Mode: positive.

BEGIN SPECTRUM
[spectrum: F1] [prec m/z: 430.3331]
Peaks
[100.077,41] C5H10NO+
[128.072,224] C6H10NO2+
[129.078,19]
[140.111,17]
[156.103,34] C8H14NO2+
[157.104,18] C12H13+
[161.134,53] C12H17+
[244.144,21]
[255.212,54] C19H27+
[273.226,28] C19H29O+
[274.224,17]
[414.342,25]
[428.322,25]
[430.333,999] C27H44NO3+ (precursor)
END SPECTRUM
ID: Likely formula C27H43NO3 ([M+H]+, ion C27H44NO3+). Class: Steroids and steroid derivatives. It comes off at 4.2 min.

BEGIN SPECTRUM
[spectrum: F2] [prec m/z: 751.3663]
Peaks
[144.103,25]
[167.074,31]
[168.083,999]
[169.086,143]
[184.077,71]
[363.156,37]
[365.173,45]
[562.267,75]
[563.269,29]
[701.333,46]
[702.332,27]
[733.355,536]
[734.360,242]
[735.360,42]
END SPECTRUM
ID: Losses from the precursor: H2O to 733.355. Tentative formulas, best first: C44H51N2O9+, score 0.31. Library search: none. It comes off at 4.4 min.

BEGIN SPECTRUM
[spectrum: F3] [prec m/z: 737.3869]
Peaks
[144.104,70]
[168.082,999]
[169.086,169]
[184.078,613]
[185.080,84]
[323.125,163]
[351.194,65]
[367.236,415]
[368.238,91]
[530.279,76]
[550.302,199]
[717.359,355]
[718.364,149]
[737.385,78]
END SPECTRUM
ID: No confident formula. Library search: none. It comes off at 4.5 min.

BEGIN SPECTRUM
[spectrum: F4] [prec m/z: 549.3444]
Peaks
[299.177,508]
[300.185,999]
[301.191,346]
[302.194,59]
[424.261,332] C25H34N3O3+
[425.267,307] C29H33N2O+
[426.274,252]
[427.277,54]
[549.343,633] C32H45N4O4+ (precursor)
END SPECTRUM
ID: Likely formula C32H44N4O4 ([M+H]+, ion C32H45N4O4+). Class: Tetrapyrroles and derivatives. A better scan would help confirm this. It comes off at 4.5 min.

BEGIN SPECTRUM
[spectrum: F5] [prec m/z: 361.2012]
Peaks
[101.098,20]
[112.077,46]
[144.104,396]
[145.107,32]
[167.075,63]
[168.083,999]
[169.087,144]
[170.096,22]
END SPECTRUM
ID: Tentative composition C19H30NaO5+. Another ion of the same compound would help confirm this. Much of the strong signal is not assigned to this ion. It comes off at 4.6 min.

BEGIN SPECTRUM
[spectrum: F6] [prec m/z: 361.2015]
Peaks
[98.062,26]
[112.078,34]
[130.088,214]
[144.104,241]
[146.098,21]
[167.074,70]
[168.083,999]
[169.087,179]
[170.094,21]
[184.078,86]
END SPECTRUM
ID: Tentative composition C19H30NaO5+. Another ion of the same compound would help confirm this. Much of the strong signal is not assigned to this ion. It comes off at 4.6 min.

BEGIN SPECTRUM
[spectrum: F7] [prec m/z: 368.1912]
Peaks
[104.036,37]
[120.082,33]
[128.071,59] C6H10NO2+
[129.072,22]
[130.087,49] C6H12NO2+
[144.103,110] C7H14NO2+
[156.080,36]
[167.074,63]
[168.083,999] C12H10N+
[169.088,238]
[170.095,32]
[174.078,73] C7H12NO4+
END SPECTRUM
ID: Likely formula C19H29NO4S ([M+H]+, ion C19H30NO4S+). A better scan would help confirm this. It comes off at 4.6 min.

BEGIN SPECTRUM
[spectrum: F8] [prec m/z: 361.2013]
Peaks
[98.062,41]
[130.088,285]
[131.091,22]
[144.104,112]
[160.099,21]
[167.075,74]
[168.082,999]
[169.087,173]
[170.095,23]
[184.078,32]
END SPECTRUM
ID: Tentative composition C19H30NaO5+. Another ion of the same compound would help confirm this. Much of the strong signal is not assigned to this ion. It comes off at 4.6 min.

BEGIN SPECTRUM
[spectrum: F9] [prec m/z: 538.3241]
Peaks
[120.081,117] C8H10N+
[144.104,999] C7H14NO2+ (*C(NC(=O)OC)C(C)(C)C)
[145.108,74]
[146.100,132] C10H12N+
[161.110,143] C10H13N2+
[179.119,87] C10H15N2O+
[196.147,271] C10H18N3O+
[335.202,358]
[336.201,87]
[349.224,83]
[367.237,708] C18H31N4O4+
[368.238,121]
[520.321,56] C26H42N5O6+ (loss of H2O)
[538.323,134] C26H44N5O7+ (precursor)
END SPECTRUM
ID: [M+H]+ of C26H43N5O7, probably COC(=O)NC(C(=O)NNCC(O)C(Cc1ccccc1)NC(=O)C(NC(=O)OC)C(C)(C)C)C(C)(C)C. Class: Carboxylic acids and derivatives. It comes off at 4.8 min.
Chance of each structure for C26H43N5O7 [M+H]+: COC(=O)NC(C(=O)NNCC(O)C(Cc1ccccc1)NC(=O)C(NC(=O)OC)C(C)(C)C)C(C)(C)C 0.75 | something else 0.25

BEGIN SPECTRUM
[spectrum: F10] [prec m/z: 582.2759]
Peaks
[98.008,420] C4H4NS+
[120.082,134] C8H10N+
[129.103,121] C6H13N2O+
[169.081,329] C8H13N2S+
[250.161,999]
[251.164,197]
[268.172,265]
[311.177,272]
[347.160,231]
[365.170,306]
[382.196,176]
[426.186,561]
[427.189,157]
[481.264,171]
END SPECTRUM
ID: [M+H]+ of C30H39N5O5S; best candidate, uncertain: CNC(=O)NC(C(=O)NC(Cc1ccccc1)CC(O)C(Cc1ccccc1)NC(=O)OCc1cncs1)C(C)C. Class: Carboxylic acids and derivatives. It comes off at 4.8 min.
Chance of each structure for C30H39N5O5S [M+H]+: CNC(=O)NC(C(=O)NC(Cc1ccccc1)CC(O)C(Cc1ccccc1)NC(=O)OCc1cncs1)C(C)C 0.65 | something else 0.35

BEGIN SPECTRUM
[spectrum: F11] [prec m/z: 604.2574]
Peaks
[180.102,25]
[250.159,13]
[301.157,345]
[302.157,39]
[489.253,43]
[490.253,18]
[503.242,15]
[529.224,17]
[547.236,59] C28H36N4NaO4S+ (loss of C2H3NO)
[548.245,24]
[560.266,51]
[573.214,97] C29H34N4NaO5S+ (loss of CH5N)
[574.223,39]
[604.257,999] C30H39N5NaO5S+ (precursor)
END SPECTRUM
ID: [M+Na]+ of C30H39N5O5S; best candidate, uncertain: CNC(=O)NC(C(=O)NC(Cc1ccccc1)CC(O)C(Cc1ccccc1)NC(=O)OCc1cncs1)C(C)C. Class: Carboxylic acids and derivatives. Another ion of the same compound would help confirm this. It comes off at 4.8 min.

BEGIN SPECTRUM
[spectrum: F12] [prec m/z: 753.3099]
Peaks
[98.008,68] C4H4NS+
[155.029,166] C6H7N2OS+
[172.044,97] C7H10NO2S+
[185.076,56] C8H13N2OS+
[203.087,448]
[229.066,483]
[230.070,55]
[250.161,60]
[300.140,999]
[301.142,171]
[328.134,448]
[329.136,82]
[426.186,255]
[427.190,67]
END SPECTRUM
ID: [M+H]+ of C37H48N6O7S2; best candidate, uncertain: CC(C)C(NC(=O)N(C)Cc1csc(C(C)(O)CO)n1)C(=O)NC(Cc1ccccc1)CC(O)C(Cc1ccccc1)NC(=O)OCc1cncs1. Class: Carboxylic acids and derivatives. It comes off at 4.9 min.
Chance of each structure for C37H48N6O7S2 [M+H]+: CC(C)C(NC(=O)N(C)Cc1csc(C(C)(O)CO)n1)C(=O)NC(Cc1ccccc1)CC(O)C(Cc1ccccc1)NC(=O)OCc1cncs1 0.63 | CC(C)C(NC(=O)N(C)Cc1csc(C(C)(C)OO)n1)C(=O)NC(Cc1ccccc1)CC(O)C(Cc1ccccc1)NC(=O)OCc1cncs1 0.08 | something else 0.29

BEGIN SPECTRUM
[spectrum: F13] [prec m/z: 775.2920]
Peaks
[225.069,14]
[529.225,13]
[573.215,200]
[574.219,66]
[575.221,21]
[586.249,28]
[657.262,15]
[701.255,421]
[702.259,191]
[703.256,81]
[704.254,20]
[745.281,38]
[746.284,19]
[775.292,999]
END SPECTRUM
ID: Likely formula C37H48N6O7S2 ([M+Na]+, ion C37H48N6NaO7S2+). It comes off at 4.9 min.
Chance of each structure for C37H48N6O7S2 [M+Na]+: CC(C)C(NC(=O)N(C)Cc1csc(C(C)(O)CO)n1)C(=O)NC(Cc1ccccc1)CC(O)C(Cc1ccccc1)NC(=O)OCc1cncs1 0.38 | CC(C)C(NC(=O)N(C)Cc1csc(C(C)(C)OO)n1)C(=O)NC(Cc1ccccc1)CC(O)C(Cc1ccccc1)NC(=O)OCc1cncs1 0.28 | something else 0.34

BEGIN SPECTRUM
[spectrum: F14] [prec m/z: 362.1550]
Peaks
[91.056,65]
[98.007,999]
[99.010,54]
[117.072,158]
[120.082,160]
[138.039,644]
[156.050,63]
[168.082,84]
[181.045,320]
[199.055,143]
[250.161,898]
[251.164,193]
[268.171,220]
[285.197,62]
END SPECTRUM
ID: Tentative formulas, best first: C18H24N3O3S+, score 0.55. The first would be C18H23N3O3S as [M+H]+. Assuming C18H24N3O3S+: fragments: 181.045 C8H9N2OS+, 156.050 C7H10NOS+, 138.039 C7H8NS+, 120.082 C8H10N+, 117.072 C9H9+, 98.007 C4H4NS+, 91.056 C7H7+. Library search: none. It comes off at 5.0 min.

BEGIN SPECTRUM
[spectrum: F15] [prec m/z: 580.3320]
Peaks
[140.055,422] C7H10NS+
[171.097,539] C8H15N2S+
[197.076,999] C9H13N2OS+
[198.079,142]
[250.161,438]
[251.164,106]
[268.150,974]
[269.153,159]
[285.198,349]
[286.200,66]
[296.144,292]
[375.208,97] C24H27N2O2+
[392.235,80] C24H30N3O2+
[410.243,183]
END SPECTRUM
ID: Tentatively CC(C)c1nc(CN(C)C(=O)NC(C(=O)NC(Cc2ccccc2)CC(O)C(N)Cc2ccccc2)C(C)C)cs1 or a related isomer (C32H45N5O3S, [M+H]+). Class: Carboxylic acids and derivatives. It comes off at 5.1 min.
Chance of each structure for C32H45N5O3S [M+H]+: CC(C)c1nc(CN(C)C(=O)NC(C(=O)NC(Cc2ccccc2)CC(O)C(N)Cc2ccccc2)C(C)C)cs1 0.48 | something else 0.52

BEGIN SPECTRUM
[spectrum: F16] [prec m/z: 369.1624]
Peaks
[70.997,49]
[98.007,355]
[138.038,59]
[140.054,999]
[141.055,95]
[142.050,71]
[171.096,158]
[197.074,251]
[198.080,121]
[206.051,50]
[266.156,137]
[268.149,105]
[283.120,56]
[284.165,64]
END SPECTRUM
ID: Tentative formulas, best first: C21H22FN2O3+, score 0.09. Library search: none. It comes off at 5.1 min.

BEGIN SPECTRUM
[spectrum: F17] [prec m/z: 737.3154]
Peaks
[98.007,67] C4H4NS+
[155.029,300] C6H7N2OS+
[169.081,108] C8H13N2S+
[187.092,387] C8H15N2OS+
[195.061,64] C9H11N2OS+
[213.071,357]
[266.134,144]
[284.145,999]
[285.148,165]
[294.129,67]
[312.139,418]
[313.142,76]
[426.186,240]
[427.189,72]
END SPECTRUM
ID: [M+H]+ of C37H48N6O6S2; best candidate, uncertain: Hydroxy Ritonavir, CC(C)C(NC(=O)N(C)Cc1csc(C(C)(C)O)n1)C(=O)NC(Cc1ccccc1)CC(O)C(Cc1ccccc1)NC(=O)OCc1cncs1. Class: Carboxylic acids and derivatives. It comes off at 5.3 min.
Chance of each structure for C37H48N6O6S2 [M+H]+: Hydroxy Ritonavir, CC(C)C(NC(=O)N(C)Cc1csc(C(C)(C)O)n1)C(=O)NC(Cc1ccccc1)CC(O)C(Cc1ccccc1)NC(=O)OCc1cncs1 0.67 | something else 0.33

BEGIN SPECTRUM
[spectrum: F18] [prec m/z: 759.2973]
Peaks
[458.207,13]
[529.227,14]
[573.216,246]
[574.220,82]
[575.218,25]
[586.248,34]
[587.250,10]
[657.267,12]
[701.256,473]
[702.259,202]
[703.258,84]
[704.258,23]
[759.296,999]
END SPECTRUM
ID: [M+Na]+ of C37H48N6O6S2; best candidate, uncertain: Hydroxy Ritonavir, CC(C)C(NC(=O)N(C)Cc1csc(C(C)(C)O)n1)C(=O)NC(Cc1ccccc1)CC(O)C(Cc1ccccc1)NC(=O)OCc1cncs1. Class: Carboxylic acids and derivatives. It comes off at 5.3 min.
Chance of each structure for C37H48N6O6S2 [M+Na]+: Hydroxy Ritonavir, CC(C)C(NC(=O)N(C)Cc1csc(C(C)(C)O)n1)C(=O)NC(Cc1ccccc1)CC(O)C(Cc1ccccc1)NC(=O)OCc1cncs1 0.57 | something else 0.43

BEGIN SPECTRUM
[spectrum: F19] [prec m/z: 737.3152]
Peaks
[98.008,79] C4H4NS+
[155.029,324] C6H7N2OS+
[169.081,113] C8H13N2S+
[187.092,394] C8H15N2OS+
[195.061,68] C9H11N2OS+
[213.071,381]
[266.134,166]
[284.145,999]
[285.147,169]
[294.129,67]
[312.139,408]
[313.142,78]
[426.186,238]
[427.189,67]
END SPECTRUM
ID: [M+H]+ of C37H48N6O6S2; best candidate, uncertain: Hydroxy Ritonavir, CC(C)C(NC(=O)N(C)Cc1csc(C(C)(C)O)n1)C(=O)NC(Cc1ccccc1)CC(O)C(Cc1ccccc1)NC(=O)OCc1cncs1. Class: Carboxylic acids and derivatives. It comes off at 5.3 min.
Chance of each structure for C37H48N6O6S2 [M+H]+: Hydroxy Ritonavir, CC(C)C(NC(=O)N(C)Cc1csc(C(C)(C)O)n1)C(=O)NC(Cc1ccccc1)CC(O)C(Cc1ccccc1)NC(=O)OCc1cncs1 0.67 | something else 0.33

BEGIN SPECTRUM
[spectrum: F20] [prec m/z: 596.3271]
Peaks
[98.007,58] C4H4NS+
[155.029,86] C6H7N2OS+
[180.104,999] C10H14NO2+
[181.107,87]
[187.093,75] C8H15N2OS+
[213.071,99]
[250.161,112]
[284.143,160]
[285.146,57]
[285.197,88]
[305.188,61] C17H25N2O3+
[312.139,67]
[410.245,66]
[470.268,58]
END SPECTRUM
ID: [M+H]+ of C32H45N5O4S; best candidate, uncertain: CC(C)C(NC(=O)N(C)Cc1csc(C(C)(C)O)n1)C(=O)NC(Cc1ccccc1)CC(O)C(N)Cc1ccccc1. It comes off at 5.3 min.
Chance of each structure for C32H45N5O4S [M+H]+: CC(C)C(NC(=O)N(C)Cc1csc(C(C)(C)O)n1)C(=O)NC(Cc1ccccc1)CC(O)C(N)Cc1ccccc1 0.67 | something else 0.33

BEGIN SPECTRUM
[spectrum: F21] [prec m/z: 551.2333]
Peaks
[98.007,999] C4H4NS+
[143.083,559] C6H11N2O2+
[146.098,311] C10H12N+
[188.054,181] C11H10NS+
[250.160,237]
[330.133,198]
[347.158,421]
[348.154,165] C21H22N3S+
[392.234,485]
[489.233,538] C28H33N4O2S+ (loss of CH2O3)
[490.232,270]
[507.238,365]
[511.338,579]
[512.347,213]
END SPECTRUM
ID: [M+H]+ of C29H34N4O5S; best candidate, uncertain: CC(C)C1NC(=O)N(C(Cc2ccccc2)CC(O)C(Cc2ccccc2)NC(=O)OCc2cncs2)C1=O. It comes off at 5.4 min.
Chance of each structure for C29H34N4O5S [M+H]+: CC(C)C1NC(=O)N(C(Cc2ccccc2)CC(O)C(Cc2ccccc2)NC(=O)OCc2cncs2)C1=O 0.64 | CC(C)C1NC(=O)N(C(Cc2ccccc2)CC(O)C(Cc2ccccc2)N(Cc2cncs2)C(=O)O)C1=O 0.05 | something else 0.31

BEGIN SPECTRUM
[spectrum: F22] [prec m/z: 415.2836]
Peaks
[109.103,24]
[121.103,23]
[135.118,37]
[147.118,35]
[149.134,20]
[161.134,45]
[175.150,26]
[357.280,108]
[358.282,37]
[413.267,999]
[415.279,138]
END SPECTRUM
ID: Composition C24H40NaO4+; not identified further. It comes off at 5.6 min.

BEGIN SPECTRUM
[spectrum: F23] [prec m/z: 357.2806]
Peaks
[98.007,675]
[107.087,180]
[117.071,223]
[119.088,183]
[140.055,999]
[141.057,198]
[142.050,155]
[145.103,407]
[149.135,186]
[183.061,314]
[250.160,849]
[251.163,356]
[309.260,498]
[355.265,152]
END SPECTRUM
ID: Low-mass fragments fit 149.135 C11H17+. No confident formula. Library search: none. It comes off at 5.6 min.

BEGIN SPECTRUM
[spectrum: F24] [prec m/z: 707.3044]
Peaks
[126.039,309]
[157.081,743] C7H13N2S+
[158.083,90]
[168.081,90]
[171.097,105] C8H15N2S+
[183.060,905] C8H11N2OS+
[184.063,96]
[197.076,70] C9H13N2OS+
[254.134,999]
[255.137,144]
[268.150,91]
[282.129,386]
[283.133,83]
[426.186,104]
END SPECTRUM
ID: Likely formula C36H46N6O5S2 ([M+H]+, ion C36H47N6O5S2+). Class: Carboxylic acids and derivatives. A better scan would help confirm this. It comes off at 5.7 min.
Chance of each structure for C36H46N6O5S2 [M+H]+: CC(C)c1nc(CNC(=O)NC(C(=O)NC(Cc2ccccc2)CC(O)C(Cc2ccccc2)NC(=O)OCc2cncs2)C(C)C)cs1 0.21 | CC(C)c1nc(CN(C)C(=O)NC(C(=O)NC(Cc2ccccc2)CC(O)C(Cc2ccccc2)NC(=O)Oc2cncs2)C(C)C)cs1 (in silico) 0.03 | CC(C)c1nc(CNC(=O)NC(C(=O)NC(Cc2ccccc2)C(O)CC(Cc2ccccc2)NC(=O)OCc2cncs2)C(C)C)cs1 (in silico) 0.03 | something else 0.73

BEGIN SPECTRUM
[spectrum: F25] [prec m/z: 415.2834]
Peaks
[121.103,31] C9H13+
[135.118,44]
[149.134,39] C11H17+
[161.136,38] C12H17+
[175.150,33] C13H19+
[195.138,25] C10H20NaO2+
[215.180,31]
[247.172,34]
[357.279,229]
[358.285,60]
[395.226,65]
[396.229,31]
[413.267,271]
[415.283,999] C24H40NaO4+ (precursor)
END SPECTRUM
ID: Composition C24H40NaO4+; not identified further. Class: Steroids and steroid derivatives. It comes off at 5.9 min.

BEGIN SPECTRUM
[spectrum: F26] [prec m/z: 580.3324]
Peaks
[98.009,100] C4H4NS+
[140.055,521] C7H10NS+
[171.097,603] C8H15N2S+
[197.076,895] C9H13N2OS+
[198.078,170]
[250.161,376]
[251.164,83]
[268.150,999]
[269.152,184]
[285.199,388] C18H25N2O+
[286.202,83]
[296.144,305]
[392.234,79]
[410.244,158]
END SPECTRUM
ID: Tentatively CC(C)c1nc(CN(C)C(=O)NC(C(=O)NC(Cc2ccccc2)CC(O)C(N)Cc2ccccc2)C(C)C)cs1 or a related isomer (C32H45N5O3S, [M+H]+). Class: Carboxylic acids and derivatives. It comes off at 6.0 min.
Chance of each structure for C32H45N5O3S [M+H]+: CC(C)c1nc(CN(C)C(=O)NC(C(=O)NC(Cc2ccccc2)CC(O)C(N)Cc2ccccc2)C(C)C)cs1 0.46 | something else 0.54

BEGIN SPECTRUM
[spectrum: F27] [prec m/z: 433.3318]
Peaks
[145.104,219] C11H13+
[147.119,408] C11H15+
[157.103,268] C12H13+
[159.118,353] C12H15+
[173.132,202] C13H17+
[253.197,904]
[254.200,223]
[255.212,948] C19H27+
[271.208,999] C19H27O+
[272.209,291]
[273.223,684] C19H29O+
[274.226,268]
[413.306,177]
[415.321,178] C27H43O3+ (loss of H2O)
END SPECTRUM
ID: Likely formula C27H46O5 ([M+H-H2O]+, ion C27H45O4+). Class: Steroids and steroid derivatives. A better scan would help confirm this. It comes off at 6.7 min.

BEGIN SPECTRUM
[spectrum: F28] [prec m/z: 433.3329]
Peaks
[113.061,57] C6H9O2+
[147.118,128] C11H15+
[159.118,66] C12H15+
[161.134,154] C12H17+
[173.133,56] C13H17+
[179.039,93]
[255.212,730] C19H27+
[256.216,135]
[273.223,999] C19H29O+
[274.226,235]
[357.280,55] C24H37O2+ (loss of C3H8O2)
[415.322,194] C27H43O3+ (loss of H2O)
[416.322,51]
[433.332,69] C27H45O4+ (precursor)
END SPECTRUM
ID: Tentatively Barbourgenin, CC1C2C(CC3C4CCC5CC(O)CCC5(C)C4CCC32C)OC12CCC(CO)CO2 or a related isomer (C27H44O4, [M+H]+). It comes off at 6.9 min.

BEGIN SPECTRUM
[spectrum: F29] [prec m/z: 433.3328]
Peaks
[145.103,48] C11H13+
[147.118,125] C11H15+
[159.119,93] C12H15+
[161.135,169] C12H17+
[173.134,88] C13H17+
[255.213,999] C19H27+
[256.216,242]
[271.207,49] C19H27O+
[273.223,959] C19H29O+
[274.226,223]
[357.281,65] C24H37O2+ (loss of C3H8O2)
[415.322,207] C27H43O3+ (loss of H2O)
[416.325,56]
[433.332,77] C27H45O4+ (precursor)
END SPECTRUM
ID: Tentatively Barbourgenin, CC1C2C(CC3C4CCC5CC(O)CCC5(C)C4CCC32C)OC12CCC(CO)CO2 or a related isomer (C27H44O4, [M+H]+). It comes off at 6.9 min.

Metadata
Organism or sample type: Homo sapiens
MS platform: maXis
Preparation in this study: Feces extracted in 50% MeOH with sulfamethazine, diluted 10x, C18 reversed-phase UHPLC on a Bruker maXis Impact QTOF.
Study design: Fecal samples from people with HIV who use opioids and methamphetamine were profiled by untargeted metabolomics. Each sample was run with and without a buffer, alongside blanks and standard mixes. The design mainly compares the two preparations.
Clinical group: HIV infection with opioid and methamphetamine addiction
Method: C18 RP-UHPLC, Bruker maXis Impact
Extract: 50% methanol
Treatment: no buffer
Material: feces
Data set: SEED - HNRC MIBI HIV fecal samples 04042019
